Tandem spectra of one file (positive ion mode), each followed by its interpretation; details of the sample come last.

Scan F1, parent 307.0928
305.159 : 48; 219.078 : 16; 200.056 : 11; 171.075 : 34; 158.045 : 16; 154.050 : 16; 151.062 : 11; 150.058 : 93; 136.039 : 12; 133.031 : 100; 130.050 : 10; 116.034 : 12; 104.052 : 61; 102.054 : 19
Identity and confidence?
Small ions: 116.034 C4H6NO3+, 102.054 C4H8NO2+. Formula: undetermined. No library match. Retention time: 14.3 min.

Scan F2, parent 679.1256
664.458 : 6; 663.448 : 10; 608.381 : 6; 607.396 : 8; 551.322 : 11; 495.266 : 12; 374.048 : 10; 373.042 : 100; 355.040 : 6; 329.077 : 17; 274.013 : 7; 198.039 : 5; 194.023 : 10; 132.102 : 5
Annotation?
Candidate ion formulas, none certain: C33H27O16+, score 0.20. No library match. Retention time: 13.6 min.

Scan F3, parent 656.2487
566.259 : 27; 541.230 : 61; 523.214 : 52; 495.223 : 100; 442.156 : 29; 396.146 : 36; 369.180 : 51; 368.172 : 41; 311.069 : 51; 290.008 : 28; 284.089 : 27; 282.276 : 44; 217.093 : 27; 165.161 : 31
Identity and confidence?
Candidate ion formulas, none certain: C25H42N3O17+, score 0.10. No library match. Retention time: 12.3 min.

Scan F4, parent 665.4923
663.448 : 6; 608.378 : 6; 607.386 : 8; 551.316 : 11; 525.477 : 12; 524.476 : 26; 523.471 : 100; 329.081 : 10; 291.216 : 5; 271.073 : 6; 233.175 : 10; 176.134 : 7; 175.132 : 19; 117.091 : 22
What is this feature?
Candidate ion formulas, none certain: C39H70O6P+, score 0.22. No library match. Retention time: 13.0 min.

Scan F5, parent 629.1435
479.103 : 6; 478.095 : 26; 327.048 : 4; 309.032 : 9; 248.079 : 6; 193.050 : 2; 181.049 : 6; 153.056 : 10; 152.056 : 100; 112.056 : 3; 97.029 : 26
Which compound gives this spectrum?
Likely formula C20H25N10O12P ([M+H]+, ion C20H26N10O12P+). Retention time: 18.4 min.
Chance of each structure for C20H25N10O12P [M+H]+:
Nc1nc2c(ncn2C2OC(COP(=O)(O)OC3C(CO)OC(n4cnc5c(=O)[nH]c(N)nc54)C3O)C(O)C2O)c(=O)[nH]1, p=0.26
Nc1nc2c(ncn2C2OC(COP(=O)(O)OC3C(O)C(CO)OC3n3cnc4c(=O)[nH]c(N)nc43)C(O)C2O)c(=O)[nH]1, p=0.15
Nc1nc2c(ncn2C2OC(COP(=O)(O)OCC3OC(n4cnc5c(=O)[nH]c(N)nc54)C(O)C3O)C(O)C2O)c(=O)[nH]1, p=0.09
none of these, p=0.50
Peak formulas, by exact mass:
97.029 C5H5O2+

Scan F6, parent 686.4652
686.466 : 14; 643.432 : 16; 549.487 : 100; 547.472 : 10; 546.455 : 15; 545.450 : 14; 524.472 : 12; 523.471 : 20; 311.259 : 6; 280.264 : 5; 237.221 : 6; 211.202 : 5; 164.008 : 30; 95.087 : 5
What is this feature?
Neutral losses: C2H8NO4P to 545.450. Small ions: 95.087 C7H11+. Formula: undetermined. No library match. Retention time: 12.2 min.

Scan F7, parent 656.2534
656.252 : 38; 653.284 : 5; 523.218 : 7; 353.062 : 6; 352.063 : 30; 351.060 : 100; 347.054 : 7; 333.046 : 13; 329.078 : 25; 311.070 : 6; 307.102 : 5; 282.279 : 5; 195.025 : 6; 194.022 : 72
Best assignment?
Candidate ion formulas, none certain: C30H42NO15+, score 0.15. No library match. Retention time: 12.9 min.

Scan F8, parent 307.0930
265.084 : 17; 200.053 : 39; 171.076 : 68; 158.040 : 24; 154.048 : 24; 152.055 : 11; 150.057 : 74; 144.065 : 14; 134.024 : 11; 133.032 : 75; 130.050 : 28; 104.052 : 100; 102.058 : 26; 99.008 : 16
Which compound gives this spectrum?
Neutral losses: C2H2O to 265.084. Formula: undetermined. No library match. Retention time: 12.9 min.

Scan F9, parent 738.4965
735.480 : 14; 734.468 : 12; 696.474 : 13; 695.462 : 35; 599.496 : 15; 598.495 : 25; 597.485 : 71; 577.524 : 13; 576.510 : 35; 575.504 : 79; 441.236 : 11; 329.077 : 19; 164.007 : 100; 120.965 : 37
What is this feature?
Tentatively the lipid PE 34:2 (C39H74NO8P, [M+Na]+). This ion alone may not settle the call. Retention time: 14.4 min.
Peak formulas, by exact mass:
164.007 C2H8NNaO4P+
597.485 C37H66NaO4+
695.462 C37H69NaO8P+ (loss of C2H5N)

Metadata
Organism listed for the study: Colostethus panamansis
Acquired on: maXis
Medium: R2A broth
Setting: ventral skin
Extract: ethyl acetate
Study: 3D molecular cartography of the Panamanian rocket frog Colostethus panamansis (Dendrobatidae)
MassIVE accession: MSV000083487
